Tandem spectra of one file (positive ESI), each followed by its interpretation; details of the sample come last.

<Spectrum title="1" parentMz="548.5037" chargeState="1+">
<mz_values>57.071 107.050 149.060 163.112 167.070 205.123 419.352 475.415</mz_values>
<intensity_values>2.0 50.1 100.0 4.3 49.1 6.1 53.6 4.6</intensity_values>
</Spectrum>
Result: [M+NH4]+ of C35H62O3; probably Irganox 1076, CCCCCCCCCCCCCCCCCCOC(=O)CCc1cc(C(C)(C)C)c(O)c(C(C)(C)C)c1 or a near isomer. Class: Fatty Acyls. (p = 0.73). RT 25.0 min.
Assigned peaks: 475.415 = C31H55O3+; 419.352 = C27H47O3+; 205.123 = C13H17O2+; 167.070 = C9H11O3+; 163.112 = C11H15O+; 149.060 = C9H9O2+; 107.050 = C7H7O+
Structure candidates for C35H62O3 [M+NH4]+, most likely first: Irganox 1076, CCCCCCCCCCCCCCCCCCOC(=O)CCc1cc(C(C)(C)C)c(O)c(C(C)(C)C)c1: 0.73; octadecyl 3-(2,3-ditert-butyl-4-hydroxyphenyl)propanoate, CCCCCCCCCCCCCCCCCCOC(=O)CCc1ccc(O)c(C(C)(C)C)c1C(C)(C)C: 0.05; something else: 0.22

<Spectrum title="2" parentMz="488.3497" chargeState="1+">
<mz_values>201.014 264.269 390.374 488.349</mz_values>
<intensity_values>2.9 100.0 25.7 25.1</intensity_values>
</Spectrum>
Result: Likely the lipid CerP 26:1;O2 (C26H52NO6P, [M+H-H2O]+). (p = 0.81). RT 25.0 min.
Assigned peaks: 488.349 = C26H51NO5P+ precursor; 390.374 = C26H48NO+; 264.269 = C18H34N+

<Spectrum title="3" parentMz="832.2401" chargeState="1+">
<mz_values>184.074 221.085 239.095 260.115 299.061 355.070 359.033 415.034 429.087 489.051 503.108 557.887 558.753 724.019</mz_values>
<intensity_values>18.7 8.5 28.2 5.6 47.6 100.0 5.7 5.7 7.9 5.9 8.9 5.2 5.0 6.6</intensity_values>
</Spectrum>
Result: Likely siloxane background ion. (p = 0.95). RT 25.1 min.

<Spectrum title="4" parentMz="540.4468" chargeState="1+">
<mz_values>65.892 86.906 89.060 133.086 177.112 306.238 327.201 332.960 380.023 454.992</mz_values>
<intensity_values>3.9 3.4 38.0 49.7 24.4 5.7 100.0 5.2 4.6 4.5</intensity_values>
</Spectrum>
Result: Ion formula C28H62NO8+; adduct and structure open. (p = 0.98). RT 25.1 min.

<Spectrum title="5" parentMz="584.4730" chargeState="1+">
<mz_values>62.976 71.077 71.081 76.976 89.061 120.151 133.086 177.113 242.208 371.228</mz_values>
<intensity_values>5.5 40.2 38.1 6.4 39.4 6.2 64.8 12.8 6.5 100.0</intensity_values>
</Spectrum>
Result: Tentatively CCCCCCCCCCCCCCOCCOCCOCCOCCOCCOCCOCCOCCO or a related isomer (C30H62O9, [M+NH4]+). Class: Organooxygen compounds. (p = 0.51). RT 25.2 min.
Assigned peaks: 371.228 = C16H35O9+; 177.113 = C8H17O4+; 133.086 = C6H13O3+; 89.061 = C4H9O2+
Structure candidates for C30H62O9 [M+NH4]+, most likely first: CCCCCCCCCCCCCCOCCOCCOCCOCCOCCOCCOCCOCCO: 0.31; CCCCCCCCCCCCC(C)OCCOCCOCCOCCOCCOCCOCCOCCO (in silico): 0.03; something else: 0.66

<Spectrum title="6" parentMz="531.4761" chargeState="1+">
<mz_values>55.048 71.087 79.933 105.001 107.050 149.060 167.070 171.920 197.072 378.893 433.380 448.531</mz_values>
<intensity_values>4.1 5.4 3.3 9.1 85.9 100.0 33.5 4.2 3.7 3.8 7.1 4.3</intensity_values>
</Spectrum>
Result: [M+H]+ of C35H62O3; probably Irganox 1076, CCCCCCCCCCCCCCCCCCOC(=O)CCc1cc(C(C)(C)C)c(O)c(C(C)(C)C)c1 or a near isomer. Class: Fatty Acyls. (p = 0.74). RT 25.2 min.
Assigned peaks: 167.070 = C9H11O3+; 149.060 = C9H9O2+; 107.050 = C7H7O+; 71.087 = C5H11+
Structure candidates for C35H62O3 [M+H]+, most likely first: Irganox 1076, CCCCCCCCCCCCCCCCCCOC(=O)CCc1cc(C(C)(C)C)c(O)c(C(C)(C)C)c1: 0.74; octadecyl 3-[3,5-di(butan-2-yl)-4-hydroxyphenyl]propanoate, CCCCCCCCCCCCCCCCCCOC(=O)CCc1cc(C(C)CC)c(O)c(C(C)CC)c1: 0.04; something else: 0.22

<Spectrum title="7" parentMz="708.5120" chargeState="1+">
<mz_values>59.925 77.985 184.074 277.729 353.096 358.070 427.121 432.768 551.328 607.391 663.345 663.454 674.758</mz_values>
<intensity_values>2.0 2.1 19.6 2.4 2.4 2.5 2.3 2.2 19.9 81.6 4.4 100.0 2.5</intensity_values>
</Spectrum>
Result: Losses from the precursor: C2H7N to 663.454. Tentative formulas, best first: C44H71NO4P+ 0.25. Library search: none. RT 25.2 min.

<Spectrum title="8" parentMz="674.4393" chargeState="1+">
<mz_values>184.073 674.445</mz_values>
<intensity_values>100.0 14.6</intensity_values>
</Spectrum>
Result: Ion formula probably C35H65NO9P+. Class: Glycerophospholipids. (p = 0.81). RT 25.2 min.

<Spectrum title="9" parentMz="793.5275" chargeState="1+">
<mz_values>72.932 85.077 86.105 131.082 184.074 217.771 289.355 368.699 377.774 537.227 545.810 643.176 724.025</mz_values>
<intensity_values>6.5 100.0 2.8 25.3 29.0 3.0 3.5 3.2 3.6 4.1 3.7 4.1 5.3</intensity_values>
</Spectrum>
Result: By mass alone: 131.082 C5H11N2O2+, 85.077 C4H9N2+. No formula scored well. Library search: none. RT 25.2 min.

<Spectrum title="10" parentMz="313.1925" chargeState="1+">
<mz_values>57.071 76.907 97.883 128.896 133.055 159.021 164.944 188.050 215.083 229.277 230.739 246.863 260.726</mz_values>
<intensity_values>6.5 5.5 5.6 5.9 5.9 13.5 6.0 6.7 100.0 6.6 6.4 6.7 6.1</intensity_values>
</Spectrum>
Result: Ion formula probably C17H30O3P+. This scan alone may not settle the call. (p = 0.73). RT 25.2 min.
Assigned peaks: 215.083 = C10H16O3P+; 159.021 = C6H8O3P+; 57.071 = C4H9+

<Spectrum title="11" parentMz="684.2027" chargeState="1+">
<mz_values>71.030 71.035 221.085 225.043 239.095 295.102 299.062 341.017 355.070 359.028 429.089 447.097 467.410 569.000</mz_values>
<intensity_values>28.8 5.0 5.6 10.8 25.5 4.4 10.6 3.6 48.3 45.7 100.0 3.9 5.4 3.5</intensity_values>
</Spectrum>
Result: Likely siloxane background ion. (p = 0.95). RT 25.3 min.

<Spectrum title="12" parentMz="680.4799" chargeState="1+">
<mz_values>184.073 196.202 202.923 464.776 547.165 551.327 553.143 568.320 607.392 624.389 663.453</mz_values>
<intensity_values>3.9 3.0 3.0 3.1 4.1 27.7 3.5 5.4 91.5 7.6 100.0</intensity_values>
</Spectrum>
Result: Tentatively Tris(2,4-di-tert-butylphenyl)phosphate, CC(C)(C)c1ccc(OP(=O)(Oc2ccc(C(C)(C)C)cc2C(C)(C)C)Oc2ccc(C(C)(C)C)cc2C(C)(C)C)c(C(C)(C)C)c1 (C42H63O4P, [M+NH4]+). This scan alone may not settle the call. (p = 0.67). RT 25.4 min.
Assigned peaks: 663.453 = C42H64O4P+; 607.392 = C38H56O4P+
Structure candidates for C42H63O4P [M+NH4]+, most likely first: Tris(2,4-di-tert-butylphenyl)phosphate, CC(C)(C)c1ccc(OP(=O)(Oc2ccc(C(C)(C)C)cc2C(C)(C)C)Oc2ccc(C(C)(C)C)cc2C(C)(C)C)c(C(C)(C)C)c1: 0.67; something else: 0.33

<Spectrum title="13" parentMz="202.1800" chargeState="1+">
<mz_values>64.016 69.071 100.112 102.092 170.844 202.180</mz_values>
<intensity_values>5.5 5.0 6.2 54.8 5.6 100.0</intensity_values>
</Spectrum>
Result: C11H24NO2+; most likely C11H23NO2 as [M+H]+. No structure assigned. (p = 0.86). RT 25.4 min.
Assigned peaks: 202.180 = C11H24NO2+ precursor; 102.092 = C5H12NO+; 100.112 = C6H14N+; 69.071 = C5H9+
Structure candidates for C11H23NO2 [M+H]+, most likely first: 4-Hydroxy-1-(2-hydroxyethyl)-2,2,6,6-tetramethylpiperidine, CC1(C)CC(O)CC(C)(C)N1CCO: 0.19; something else: 0.81

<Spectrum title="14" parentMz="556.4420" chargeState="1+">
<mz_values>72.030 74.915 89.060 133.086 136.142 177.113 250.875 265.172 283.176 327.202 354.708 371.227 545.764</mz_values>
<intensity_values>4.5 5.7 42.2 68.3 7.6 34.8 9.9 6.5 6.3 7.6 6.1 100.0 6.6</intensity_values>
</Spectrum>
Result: [M+NH4]+ of C28H58O9; probably Octaethylene glycol monododecyl ether, CCCCCCCCCCCCOCCOCCOCCOCCOCCOCCOCCOCCO or a near isomer. Class: Organooxygen compounds. (p = 0.73). RT 25.4 min.
Assigned peaks: 371.227 = C16H35O9+; 327.202 = C14H31O8+; 283.176 = C12H27O7+; 177.113 = C8H17O4+; 133.086 = C6H13O3+; 89.060 = C4H9O2+
Structure candidates for C28H58O9 [M+NH4]+, most likely first: Octaethylene glycol monododecyl ether, CCCCCCCCCCCCOCCOCCOCCOCCOCCOCCOCCOCCO: 0.73; something else: 0.27

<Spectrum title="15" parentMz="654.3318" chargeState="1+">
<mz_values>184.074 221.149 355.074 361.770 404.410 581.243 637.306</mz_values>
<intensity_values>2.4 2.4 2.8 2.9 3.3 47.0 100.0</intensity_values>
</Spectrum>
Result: Tentatively CC(C)(C)c1ccc(OP2(=O)OCC3(CO2)COP(=O)(Oc2ccc(C(C)(C)C)cc2C(C)(C)C)OC3)c(C(C)(C)C)c1 (C33H50O8P2, [M+NH4]+). This scan alone may not settle the call. (p = 0.58). RT 25.4 min.
Assigned peaks: 637.306 = C33H51O8P2+; 581.243 = C29H43O8P2+
Structure candidates for C33H50O8P2 [M+NH4]+, most likely first: CC(C)(C)c1ccc(OP2(=O)OCC3(CO2)COP(=O)(Oc2ccc(C(C)(C)C)cc2C(C)(C)C)OC3)c(C(C)(C)C)c1: 0.58; something else: 0.42

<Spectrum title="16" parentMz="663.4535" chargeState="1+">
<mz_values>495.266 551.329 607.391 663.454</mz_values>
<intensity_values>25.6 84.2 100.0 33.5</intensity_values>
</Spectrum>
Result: [M+H]+ of C42H63O4P, probably Tris(2,4-di-tert-butylphenyl)phosphate, CC(C)(C)c1ccc(OP(=O)(Oc2ccc(C(C)(C)C)cc2C(C)(C)C)Oc2ccc(C(C)(C)C)cc2C(C)(C)C)c(C(C)(C)C)c1. (p = 0.78). RT 25.4 min.
Assigned peaks: 663.454 = C42H64O4P+ precursor; 607.391 = C38H56O4P+; 551.329 = C34H48O4P+; 495.266 = C30H40O4P+
Structure candidates for C42H63O4P [M+H]+, most likely first: Tris(2,4-di-tert-butylphenyl)phosphate, CC(C)(C)c1ccc(OP(=O)(Oc2ccc(C(C)(C)C)cc2C(C)(C)C)Oc2ccc(C(C)(C)C)cc2C(C)(C)C)c(C(C)(C)C)c1: 0.78; something else: 0.22

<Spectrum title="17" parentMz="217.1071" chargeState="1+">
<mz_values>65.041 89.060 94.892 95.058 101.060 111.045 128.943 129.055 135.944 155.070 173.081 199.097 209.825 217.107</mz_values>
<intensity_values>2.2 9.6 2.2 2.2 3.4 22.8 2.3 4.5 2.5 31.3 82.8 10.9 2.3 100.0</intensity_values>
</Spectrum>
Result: Ion formula C10H17O5+; adduct and structure open. This scan alone may not settle the call. (p = 0.97). RT 25.4 min.
Assigned peaks: 217.107 = C10H17O5+ precursor; 199.097 = C10H15O4+; 173.081 = C8H13O4+; 155.070 = C8H11O3+; 129.055 = C6H9O3+; 111.045 = C6H7O2+; 101.060 = C5H9O2+; 89.060 = C4H9O2+

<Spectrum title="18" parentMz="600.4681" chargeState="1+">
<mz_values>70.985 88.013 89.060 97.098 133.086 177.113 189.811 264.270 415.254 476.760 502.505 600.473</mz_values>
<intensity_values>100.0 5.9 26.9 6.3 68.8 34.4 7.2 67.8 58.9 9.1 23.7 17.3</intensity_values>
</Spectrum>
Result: Ion formula probably C30H66NO10+. Class: Organooxygen compounds. (p = 0.88). RT 25.4 min.
Assigned peaks: 600.473 = C30H66NO10+ precursor; 415.254 = C18H39O10+; 264.270 = C18H34N+; 177.113 = C8H17O4+; 133.086 = C6H13O3+; 89.060 = C4H9O2+

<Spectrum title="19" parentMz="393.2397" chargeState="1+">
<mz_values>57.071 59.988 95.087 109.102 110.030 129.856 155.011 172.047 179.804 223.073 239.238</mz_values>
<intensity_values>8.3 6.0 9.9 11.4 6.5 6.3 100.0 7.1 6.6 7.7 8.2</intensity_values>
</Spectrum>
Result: Ion formula probably C19H38O6P+. (p = 0.71). RT 25.5 min.
Assigned peaks: 239.238 = C16H31O+; 223.073 = C8H16O5P+; 155.011 = C3H8O5P+; 109.102 = C8H13+; 95.087 = C7H11+; 57.071 = C4H9+

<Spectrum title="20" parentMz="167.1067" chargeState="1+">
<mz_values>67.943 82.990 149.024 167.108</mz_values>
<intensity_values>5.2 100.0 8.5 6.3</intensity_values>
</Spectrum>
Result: Ion formula probably C10H15O2+. Much of the strong signal is not assigned to this ion. RT 25.5 min.

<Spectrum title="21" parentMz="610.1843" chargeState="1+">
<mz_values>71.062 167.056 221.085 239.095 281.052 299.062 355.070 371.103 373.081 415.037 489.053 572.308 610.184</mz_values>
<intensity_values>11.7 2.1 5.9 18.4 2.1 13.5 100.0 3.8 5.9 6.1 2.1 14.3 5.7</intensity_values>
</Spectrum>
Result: Likely siloxane background ion. (p = 0.95). RT 25.5 min.

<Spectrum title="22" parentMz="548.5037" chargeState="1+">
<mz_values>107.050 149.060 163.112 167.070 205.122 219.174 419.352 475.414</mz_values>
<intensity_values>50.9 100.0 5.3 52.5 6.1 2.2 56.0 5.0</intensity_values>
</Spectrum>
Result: [M+NH4]+ of C35H62O3; probably Irganox 1076, CCCCCCCCCCCCCCCCCCOC(=O)CCc1cc(C(C)(C)C)c(O)c(C(C)(C)C)c1 or a near isomer. Class: Fatty Acyls. (p = 0.73). RT 25.6 min.
Assigned peaks: 475.414 = C31H55O3+; 419.352 = C27H47O3+; 205.122 = C13H17O2+; 167.070 = C9H11O3+; 163.112 = C11H15O+; 149.060 = C9H9O2+; 107.050 = C7H7O+
Structure candidates for C35H62O3 [M+NH4]+, most likely first: Irganox 1076, CCCCCCCCCCCCCCCCCCOC(=O)CCc1cc(C(C)(C)C)c(O)c(C(C)(C)C)c1: 0.73; octadecyl 3-(2,3-ditert-butyl-4-hydroxyphenyl)propanoate, CCCCCCCCCCCCCCCCCCOC(=O)CCc1ccc(O)c(C(C)(C)C)c1C(C)(C)C: 0.05; something else: 0.22

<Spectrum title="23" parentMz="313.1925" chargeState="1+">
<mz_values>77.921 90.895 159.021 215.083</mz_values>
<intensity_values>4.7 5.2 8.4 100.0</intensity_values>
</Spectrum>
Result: Ion formula probably C17H30O3P+. This scan alone may not settle the call. (p = 0.73). RT 25.6 min.
Assigned peaks: 215.083 = C10H16O3P+; 159.021 = C6H8O3P+

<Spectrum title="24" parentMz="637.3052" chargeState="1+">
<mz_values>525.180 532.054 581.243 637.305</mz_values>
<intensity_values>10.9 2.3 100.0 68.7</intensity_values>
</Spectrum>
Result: Ion formula probably C33H51O8P2+. This ion alone may not settle the call. (p = 0.60). RT 25.7 min.
Assigned peaks: 637.305 = C33H51O8P2+ precursor; 581.243 = C29H43O8P2+; 525.180 = C25H35O8P2+

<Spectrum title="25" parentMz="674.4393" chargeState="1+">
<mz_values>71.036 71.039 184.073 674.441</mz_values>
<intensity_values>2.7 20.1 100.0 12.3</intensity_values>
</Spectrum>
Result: Ion formula probably C35H65NO9P+. (p = 0.80). RT 25.7 min.

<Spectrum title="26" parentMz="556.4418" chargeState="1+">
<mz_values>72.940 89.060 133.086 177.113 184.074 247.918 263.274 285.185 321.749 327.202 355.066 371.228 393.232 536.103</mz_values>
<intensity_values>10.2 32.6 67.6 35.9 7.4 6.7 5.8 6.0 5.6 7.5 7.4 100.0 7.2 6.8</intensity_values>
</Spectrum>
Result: [M+NH4]+ of C28H58O9; probably Octaethylene glycol monododecyl ether, CCCCCCCCCCCCOCCOCCOCCOCCOCCOCCOCCOCCO or a near isomer. Class: Organooxygen compounds. (p = 0.72). RT 25.7 min.
Assigned peaks: 371.228 = C16H35O9+; 327.202 = C14H31O8+; 285.185 = C19H25O2+; 263.274 = C19H35+; 177.113 = C8H17O4+; 133.086 = C6H13O3+; 89.060 = C4H9O2+
Structure candidates for C28H58O9 [M+NH4]+, most likely first: Octaethylene glycol monododecyl ether, CCCCCCCCCCCCOCCOCCOCCOCCOCCOCCOCCOCCO: 0.72; something else: 0.28

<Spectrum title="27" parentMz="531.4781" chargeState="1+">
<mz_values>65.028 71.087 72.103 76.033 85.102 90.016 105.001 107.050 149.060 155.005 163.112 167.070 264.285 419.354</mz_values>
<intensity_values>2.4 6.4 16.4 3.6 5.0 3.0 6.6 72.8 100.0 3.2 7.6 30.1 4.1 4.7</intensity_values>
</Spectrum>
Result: [M+H]+ of C35H62O3; probably Irganox 1076, CCCCCCCCCCCCCCCCCCOC(=O)CCc1cc(C(C)(C)C)c(O)c(C(C)(C)C)c1 or a near isomer. Class: Fatty Acyls. (p = 0.75). RT 25.7 min.
Assigned peaks: 419.354 = C27H47O3+; 167.070 = C9H11O3+; 163.112 = C11H15O+; 149.060 = C9H9O2+; 107.050 = C7H7O+; 85.102 = C6H13+; 71.087 = C5H11+
Structure candidates for C35H62O3 [M+H]+, most likely first: Irganox 1076, CCCCCCCCCCCCCCCCCCOC(=O)CCc1cc(C(C)(C)C)c(O)c(C(C)(C)C)c1: 0.75; octadecyl 3-[3,5-di(butan-2-yl)-4-hydroxyphenyl]propanoate, CCCCCCCCCCCCCCCCCCOC(=O)CCc1cc(C(C)CC)c(O)c(C(C)CC)c1: 0.04; something else: 0.21

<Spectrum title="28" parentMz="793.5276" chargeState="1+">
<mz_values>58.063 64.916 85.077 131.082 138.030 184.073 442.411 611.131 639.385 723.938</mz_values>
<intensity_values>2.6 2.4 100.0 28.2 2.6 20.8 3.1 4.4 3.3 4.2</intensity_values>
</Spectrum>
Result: By mass alone: 131.082 C5H11N2O2+, 85.077 C4H9N2+. No formula scored well. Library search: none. RT 25.8 min.

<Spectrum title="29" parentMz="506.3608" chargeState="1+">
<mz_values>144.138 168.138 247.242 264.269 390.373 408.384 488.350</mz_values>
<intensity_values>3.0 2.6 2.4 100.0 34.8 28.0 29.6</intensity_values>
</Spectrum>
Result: Likely the lipid CerP 26:1;O2 (C26H52NO6P, [M+H]+). (p = 0.80). RT 25.8 min.
Assigned peaks: 488.350 = C26H51NO5P+; 408.384 = C26H50NO2+; 264.269 = C18H34N+

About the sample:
MS platform: Q Exactive
Sample: method: reverse phase LC, Q Exactive, positive mode; run type: standard; material: lipid standard mix
Data set: MetaboLights MTBLS378 - GNPS FDR-controlled metabolite annotation for high-resolution imaging mass spectrometry imaging MS (LC-MS assay)
Keywords: GNPS Metabolomics MetaboLights
